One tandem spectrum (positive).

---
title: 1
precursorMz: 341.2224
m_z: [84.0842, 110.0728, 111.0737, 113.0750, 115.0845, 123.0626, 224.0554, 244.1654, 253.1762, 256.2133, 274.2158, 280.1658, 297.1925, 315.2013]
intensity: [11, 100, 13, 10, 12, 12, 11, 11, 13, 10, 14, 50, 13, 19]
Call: Tentative composition C21H29N2O2+. Some main peaks are unassigned, so the spectrum may be mixed. Retention time: 2.7 min.

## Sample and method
Organism: Homo sapiens
Mass spectrometer: maXis
Study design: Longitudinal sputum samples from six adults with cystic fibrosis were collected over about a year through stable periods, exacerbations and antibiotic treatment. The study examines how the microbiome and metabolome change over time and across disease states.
Material: sputum
Clinical group: cystic fibrosis
Extract: ethyl acetate and methanol
Method: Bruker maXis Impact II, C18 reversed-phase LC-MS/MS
Project: Longitudinal CF Sputum Samples
MassIVE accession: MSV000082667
